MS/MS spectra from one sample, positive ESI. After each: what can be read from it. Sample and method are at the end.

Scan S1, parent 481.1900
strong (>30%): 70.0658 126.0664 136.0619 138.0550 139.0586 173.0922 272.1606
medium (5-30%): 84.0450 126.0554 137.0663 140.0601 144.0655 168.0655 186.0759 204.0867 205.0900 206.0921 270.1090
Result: Small ions: 173.0922 C7H13N2O3+, 168.0655 C8H10NO3+, 144.0655 C6H10NO3+, 138.0550 C7H8NO2+, 136.0619 C5H6N5+, 126.0664 C5H8N3O+, 126.0554 C6H8NO2+. tR 144 s.

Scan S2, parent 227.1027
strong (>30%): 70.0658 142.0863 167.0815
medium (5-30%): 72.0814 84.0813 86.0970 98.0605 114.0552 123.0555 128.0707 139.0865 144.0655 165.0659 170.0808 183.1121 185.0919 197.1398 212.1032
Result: C10H15N2O4+; most likely C10H14N2O4 as [M+H]+. No structure assigned. tR 147 s.
Fragment ions: 185.0919: C8H13N2O3+ (loss of C2H2O) | 183.1121: C9H15N2O2+ (loss of CO2) | 170.0808: C8H12NO3+ (loss of C2H3NO) | 167.0815: C8H11N2O2+ (loss of C2H4O2) | 165.0659: C8H9N2O2+ (loss of C2H6O2) | 144.0655: C6H10NO3+ (loss of C4H5NO) | 142.0863: C7H12NO2+ (loss of C3H3NO2) | 139.0865: C7H11N2O+ (loss of C3H4O3) | 128.0707: C6H10NO2+ (loss of C4H5NO2) | 123.0555: C6H7N2O+ | 114.0552: C5H8NO2+ | 98.0605: C5H8NO+ | 86.0970: C5H12N+ | 84.0813: C5H10N+ | 72.0814: C4H10N+ | 70.0658: C4H8N+

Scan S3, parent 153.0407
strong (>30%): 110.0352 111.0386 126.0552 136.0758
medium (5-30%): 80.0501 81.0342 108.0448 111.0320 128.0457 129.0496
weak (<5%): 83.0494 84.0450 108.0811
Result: C5H5N4O2+; most likely C5H4N4O2 as [M+H]+. No structure assigned. Some main peaks are unassigned, so the spectrum may be mixed. tR 142 s.

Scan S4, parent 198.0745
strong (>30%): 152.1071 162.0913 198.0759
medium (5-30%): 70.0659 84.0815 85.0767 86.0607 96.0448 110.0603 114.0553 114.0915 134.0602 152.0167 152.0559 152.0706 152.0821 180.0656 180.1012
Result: Small ions: 152.0821 C7H10N3O+, 152.0706 C8H10NO2+, 114.0915 C6H12NO+, 114.0553 C5H8NO2+, 110.0603 C6H8NO+, 96.0448 C5H6NO+. tR 126 s.

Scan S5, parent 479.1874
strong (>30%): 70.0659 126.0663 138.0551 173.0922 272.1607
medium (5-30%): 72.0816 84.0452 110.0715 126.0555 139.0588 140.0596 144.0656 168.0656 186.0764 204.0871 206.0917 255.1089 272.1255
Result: Composition C19H31N2O12+; not identified further. A better scan would help confirm this. tR 140 s.
Fragment ions: 272.1255: C13H20O6+• | 204.0871: C8H14NO5+ | 186.0764: C8H12NO4+ | 173.0922: C7H13N2O3+ | 168.0656: C8H10NO3+ | 144.0656: C6H10NO3+ | 138.0551: C7H8NO2+ | 126.0555: C6H8NO2+ | 84.0452: C4H6NO+ | 72.0816: C4H10N+ | 70.0659: C4H8N+

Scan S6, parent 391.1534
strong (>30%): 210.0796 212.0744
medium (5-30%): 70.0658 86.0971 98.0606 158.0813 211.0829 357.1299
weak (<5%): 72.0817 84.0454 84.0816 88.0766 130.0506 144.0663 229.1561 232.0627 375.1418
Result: Small ions: 158.0813 C7H12NO3+, 98.0606 C5H8NO+. tR 131 s.

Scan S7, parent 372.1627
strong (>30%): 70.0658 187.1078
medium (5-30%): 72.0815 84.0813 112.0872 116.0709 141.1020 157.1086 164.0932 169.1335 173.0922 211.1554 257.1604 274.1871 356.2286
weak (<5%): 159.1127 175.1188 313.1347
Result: Neutral losses: H3PO4 to 274.1871. Small ions: 173.0922 C7H13N2O3+, 169.1335 C9H17N2O+, 164.0932 C7H10N5+, 157.1086 C6H13N4O+, 141.1020 C7H13N2O+, 116.0709 C5H10NO2+, 112.0872 C5H10N3+, 84.0813 C5H10N+. tR 149 s.

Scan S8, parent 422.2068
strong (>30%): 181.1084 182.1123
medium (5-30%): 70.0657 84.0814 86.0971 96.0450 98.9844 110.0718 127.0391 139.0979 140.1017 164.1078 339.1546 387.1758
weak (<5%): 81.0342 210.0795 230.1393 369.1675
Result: Small ions: 139.0979 C6H11N4+, 127.0391 C6H7O3+, 110.0718 C5H8N3+, 96.0450 C5H6NO+, 84.0814 C5H10N+, 70.0657 C4H8N+. tR 141 s.

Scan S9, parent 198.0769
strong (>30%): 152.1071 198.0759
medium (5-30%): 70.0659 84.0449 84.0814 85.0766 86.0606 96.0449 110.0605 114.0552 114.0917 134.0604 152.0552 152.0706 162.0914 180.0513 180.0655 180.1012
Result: Tentative composition C9H12NO4+. tR 127 s.
Fragment ions: 198.0759: precursor | 180.0655: C9H10NO3+ (loss of H2O) | 152.0706: C8H10NO2+ (loss of CH2O2) | 134.0604: C8H8NO+ (loss of CH2O2 + H2O) | 114.0917: C6H12NO+ (loss of C3O3) | 114.0552: C5H8NO2+ (loss of C4H4O2) | 110.0605: C6H8NO+ (loss of C3H4O3) | 96.0449: C5H6NO+ | 86.0606: C4H8NO+ | 84.0814: C5H10N+ | 84.0449: C4H6NO+ | 70.0659: C4H8N+

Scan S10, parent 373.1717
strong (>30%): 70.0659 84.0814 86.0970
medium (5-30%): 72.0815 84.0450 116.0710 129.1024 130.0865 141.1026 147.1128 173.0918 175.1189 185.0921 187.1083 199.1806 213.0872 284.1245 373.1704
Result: C15H25N4O7+; most likely C15H24N4O7 as [M+H]+. No structure assigned. A better scan would help confirm this. tR 133 s.
Ranked candidates for C15H24N4O7 [M+H]+: Glu-Gln-Pro, NC(=O)CCC(NC(=O)C(N)CCC(=O)O)C(=O)N1CCCC1C(=O)O 0.11 | Gln-Glu-Pro, NC(=O)CCC(N)C(=O)NC(CCC(=O)O)C(=O)N1CCCC1C(=O)O 0.09 | none of these 0.80
Fragment ions: 373.1704: precursor | 284.1245: C12H18N3O5+ (loss of C3H7NO2) | 213.0872: C9H13N2O4+ | 199.1806: C11H23N2O+ | 187.1083: C8H15N2O3+ | 185.0921: C8H13N2O3+ | 175.1189: C6H15N4O2+ | 173.0918: C7H13N2O3+ | 147.1128: C6H15N2O2+ | 141.1026: C7H13N2O+ | 130.0865: C6H12NO2+ | 129.1024: C6H13N2O+ | 116.0710: C5H10NO2+ | 86.0970: C5H12N+ | 84.0814: C5H10N+ | 84.0450: C4H6NO+ | 72.0815: C4H10N+ | 70.0659: C4H8N+

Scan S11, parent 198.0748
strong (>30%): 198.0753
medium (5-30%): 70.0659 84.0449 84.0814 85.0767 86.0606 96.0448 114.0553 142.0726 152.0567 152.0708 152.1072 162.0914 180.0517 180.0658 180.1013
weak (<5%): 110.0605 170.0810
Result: Neutral losses: H2O to 180.0658, CO to 170.0810. Small ions: 170.0810 C8H12NO3+, 152.0708 C8H10NO2+, 114.0553 C5H8NO2+, 110.0605 C6H8NO+, 96.0448 C5H6NO+, 86.0606 C4H8NO+, 84.0814 C5H10N+, 84.0449 C4H6NO+. tR 135 s.

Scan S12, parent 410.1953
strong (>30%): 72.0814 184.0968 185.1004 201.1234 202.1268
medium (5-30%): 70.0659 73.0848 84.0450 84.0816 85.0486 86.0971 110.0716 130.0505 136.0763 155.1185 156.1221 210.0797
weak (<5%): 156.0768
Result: Small ions: 155.1185 C8H15N2O+, 136.0763 C8H10NO+, 130.0505 C5H8NO3+, 110.0716 C5H8N3+, 84.0450 C4H6NO+. tR 150 s.

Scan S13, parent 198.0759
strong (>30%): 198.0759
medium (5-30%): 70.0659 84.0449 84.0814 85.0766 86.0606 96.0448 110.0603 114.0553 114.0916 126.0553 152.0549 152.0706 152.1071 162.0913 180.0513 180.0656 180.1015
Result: Tentative composition C9H12NO4+. tR 129 s.
Fragment ions: 198.0759: precursor | 180.0656: C9H10NO3+ (loss of H2O) | 152.0706: C8H10NO2+ (loss of CH2O2) | 126.0553: C6H8NO2+ (loss of C3H4O2) | 114.0916: C6H12NO+ (loss of C3O3) | 114.0553: C5H8NO2+ (loss of C4H4O2) | 110.0603: C6H8NO+ (loss of C3H4O3) | 96.0448: C5H6NO+ | 86.0606: C4H8NO+ | 84.0814: C5H10N+ | 84.0449: C4H6NO+ | 70.0659: C4H8N+

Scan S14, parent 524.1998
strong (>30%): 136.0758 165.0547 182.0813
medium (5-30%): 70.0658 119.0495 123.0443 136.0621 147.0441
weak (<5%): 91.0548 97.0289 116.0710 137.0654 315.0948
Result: Small ions: 136.0758 C8H10NO+, 136.0621 C5H6N5+, 123.0443 C7H7O2+. tR 136 s.

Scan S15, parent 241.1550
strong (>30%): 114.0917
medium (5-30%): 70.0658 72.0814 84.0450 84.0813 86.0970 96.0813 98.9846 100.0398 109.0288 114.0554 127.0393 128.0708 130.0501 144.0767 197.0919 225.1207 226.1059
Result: Tentative composition C12H21N2O3+. tR 157 s.
Fragment ions: 197.0919: C9H13N2O3+ (loss of C3H8) | 130.0501: C5H8NO3+ | 128.0708: C6H10NO2+ | 127.0393: C6H7O3+ | 114.0917: C6H12NO+ | 114.0554: C5H8NO2+ | 109.0288: C6H5O2+ | 100.0398: C4H6NO2+ | 96.0813: C6H10N+ | 86.0970: C5H12N+ | 84.0813: C5H10N+ | 84.0450: C4H6NO+ | 72.0814: C4H10N+ | 70.0658: C4H8N+

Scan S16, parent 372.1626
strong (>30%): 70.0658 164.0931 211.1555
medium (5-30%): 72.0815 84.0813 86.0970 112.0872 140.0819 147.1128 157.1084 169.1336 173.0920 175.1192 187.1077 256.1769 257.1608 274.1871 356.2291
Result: Neutral losses: H3PO4 to 274.1871. Small ions: 173.0920 C7H13N2O3+, 169.1336 C9H17N2O+, 164.0931 C7H10N5+, 157.1084 C6H13N4O+, 147.1128 C6H15N2O2+, 140.0819 C6H10N3O+, 112.0872 C5H10N3+, 86.0970 C5H12N+, 84.0813 C5H10N+. tR 142 s.

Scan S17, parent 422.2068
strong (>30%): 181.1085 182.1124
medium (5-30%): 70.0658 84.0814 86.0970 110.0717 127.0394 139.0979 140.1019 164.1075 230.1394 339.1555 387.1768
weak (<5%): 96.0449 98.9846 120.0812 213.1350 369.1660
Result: Tentative formulas, best first: C16H32N5O6S+ (score 0.08, explains 74%). Small ions: 164.1075 C10H14NO+, 139.0979 C6H11N4+, 127.0394 C6H7O3+, 110.0717 C5H8N3+, 86.0970 C5H12N+, 84.0814 C5H10N+. tR 142 s.

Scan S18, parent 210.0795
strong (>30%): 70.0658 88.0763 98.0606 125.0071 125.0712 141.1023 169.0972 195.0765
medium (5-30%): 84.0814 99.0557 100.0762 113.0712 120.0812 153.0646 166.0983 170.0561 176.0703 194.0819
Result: Tentative composition C7H16NO4S+. This ion alone may not settle the call. Some main peaks are unassigned, so the spectrum may be mixed. tR 137 s.

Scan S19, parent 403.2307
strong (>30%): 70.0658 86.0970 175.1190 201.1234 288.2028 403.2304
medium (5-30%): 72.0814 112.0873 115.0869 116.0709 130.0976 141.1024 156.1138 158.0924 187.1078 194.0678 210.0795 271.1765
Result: Tentatively aspartylleucylarginine, CC(C)CC(NC(=O)C(N)CC(=O)O)C(=O)NC(CCCN=C(N)N)C(=O)O or a related isomer (C16H30N6O6, [M+H]+). tR 128 s.
Ranked candidates for C16H30N6O6 [M+H]+: aspartylleucylarginine, CC(C)CC(NC(=O)C(N)CC(=O)O)C(=O)NC(CCCN=C(N)N)C(=O)O 0.29 | Asp-Ile-Arg, CCC(C)C(NC(=O)C(N)CC(=O)O)C(=O)NC(CCCN=C(N)N)C(=O)O 0.10 | none of these 0.61
Fragment ions: 403.2304: precursor | 288.2028: C12H26N5O3+ | 271.1765: C12H23N4O3+ | 210.0795: C13H10N2O+• | 201.1234: C9H17N2O3+ | 194.0678: C7H8N5O2+ | 187.1078: C8H15N2O3+ | 175.1190: C6H15N4O2+ | 158.0924: C6H12N3O2+ | 156.1138: C7H14N3O+ | 141.1024: C7H13N2O+ | 130.0976: C5H12N3O+ | 116.0709: C5H10NO2+ | 115.0869: C5H11N2O+ | 112.0873: C5H10N3+ | 86.0970: C5H12N+ | 72.0814: C4H10N+ | 70.0658: C4H8N+

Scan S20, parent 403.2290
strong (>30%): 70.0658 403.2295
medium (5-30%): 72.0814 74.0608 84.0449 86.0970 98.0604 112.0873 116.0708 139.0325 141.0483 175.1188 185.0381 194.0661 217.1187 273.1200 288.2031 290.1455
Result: Tentative composition C16H31N6O6+. A better scan would help confirm this. tR 152 s.
Ranked candidates for C16H30N6O6 [M+H]+: aspartylleucylarginine, CC(C)CC(NC(=O)C(N)CC(=O)O)C(=O)NC(CCCN=C(N)N)C(=O)O 0.16 | Asp-Ile-Arg, CCC(C)C(NC(=O)C(N)CC(=O)O)C(=O)NC(CCCN=C(N)N)C(=O)O 0.05 | none of these 0.79
Fragment ions: 403.2295: precursor | 290.1455: C10H20N5O5+ | 288.2031: C12H26N5O3+ | 273.1200: C10H17N4O5+ | 217.1187: C9H17N2O4+ | 194.0661: C6H12NO6+ | 175.1188: C6H15N4O2+ | 116.0708: C5H10NO2+ | 112.0873: C5H10N3+ | 98.0604: C5H8NO+ | 86.0970: C5H12N+ | 84.0449: C4H6NO+ | 74.0608: C3H8NO+ | 72.0814: C4H10N+ | 70.0658: C4H8N+

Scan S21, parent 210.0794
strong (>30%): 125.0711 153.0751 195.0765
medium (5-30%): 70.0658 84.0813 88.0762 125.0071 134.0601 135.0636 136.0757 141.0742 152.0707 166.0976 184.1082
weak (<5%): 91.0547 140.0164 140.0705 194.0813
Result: Tentative composition C7H16NO4S+. A better scan would help confirm this. Some main peaks are unassigned, so the spectrum may be mixed. tR 156 s.

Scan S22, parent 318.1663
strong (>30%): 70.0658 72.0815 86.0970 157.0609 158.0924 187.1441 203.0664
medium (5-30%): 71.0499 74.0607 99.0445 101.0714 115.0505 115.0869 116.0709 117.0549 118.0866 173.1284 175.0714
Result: C13H24N3O6+; most likely C13H23N3O6 as [M+H]+. No structure assigned. tR 126 s.
Fragment ions: 203.0664: C7H11N2O5+ | 187.1441: C9H19N2O2+ | 175.0714: C6H11N2O4+ | 173.1284: C8H17N2O2+ | 158.0924: C6H12N3O2+ | 157.0609: C6H9N2O3+ | 118.0866: C5H12NO2+ | 117.0549: C5H9O3+ | 116.0709: C5H10NO2+ | 115.0869: C5H11N2O+ | 115.0505: C4H7N2O2+ | 101.0714: C4H9N2O+ | 99.0445: C5H7O2+ | 86.0970: C5H12N+ | 74.0607: C3H8NO+ | 72.0815: C4H10N+ | 71.0499: C4H7O+ | 70.0658: C4H8N+

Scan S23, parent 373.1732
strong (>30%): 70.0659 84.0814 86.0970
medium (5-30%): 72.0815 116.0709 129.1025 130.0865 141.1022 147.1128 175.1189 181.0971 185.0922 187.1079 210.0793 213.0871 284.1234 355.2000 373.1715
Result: Small ions: 147.1128 C6H15N2O2+, 141.1022 C7H13N2O+, 130.0865 C6H12NO2+, 129.1025 C6H13N2O+, 116.0709 C5H10NO2+, 86.0970 C5H12N+, 84.0814 C5H10N+. tR 132 s.

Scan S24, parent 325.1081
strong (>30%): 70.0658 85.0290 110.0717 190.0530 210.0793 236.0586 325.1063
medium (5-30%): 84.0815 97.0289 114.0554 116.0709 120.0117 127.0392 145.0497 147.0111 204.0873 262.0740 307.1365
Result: Small ions: 145.0497 C6H9O4+, 127.0392 C6H7O3+, 116.0709 C5H10NO2+, 114.0554 C5H8NO2+, 110.0717 C5H8N3+, 97.0289 C5H5O2+, 85.0290 C4H5O2+. tR 127 s.

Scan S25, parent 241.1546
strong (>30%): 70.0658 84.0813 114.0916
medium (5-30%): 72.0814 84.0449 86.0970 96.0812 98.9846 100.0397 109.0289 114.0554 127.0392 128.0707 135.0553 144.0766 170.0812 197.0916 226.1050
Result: Tentative composition C12H21N2O3+. tR 154 s.
Fragment ions: 197.0916: C9H13N2O3+ (loss of C3H8) | 170.0812: C8H12NO3+ (loss of C4H9N) | 128.0707: C6H10NO2+ | 127.0392: C6H7O3+ | 114.0916: C6H12NO+ | 114.0554: C5H8NO2+ | 109.0289: C6H5O2+ | 100.0397: C4H6NO2+ | 96.0812: C6H10N+ | 86.0970: C5H12N+ | 84.0813: C5H10N+ | 84.0449: C4H6NO+ | 72.0814: C4H10N+ | 70.0658: C4H8N+

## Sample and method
Species: Streptomyces clavuligerus
Instrument: Q Exactive
Study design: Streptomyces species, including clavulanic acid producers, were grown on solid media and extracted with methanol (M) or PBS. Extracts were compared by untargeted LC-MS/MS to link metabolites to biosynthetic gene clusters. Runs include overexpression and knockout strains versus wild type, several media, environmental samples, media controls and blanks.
This injection: extract: methanol; genotype: nocE overexpression
Data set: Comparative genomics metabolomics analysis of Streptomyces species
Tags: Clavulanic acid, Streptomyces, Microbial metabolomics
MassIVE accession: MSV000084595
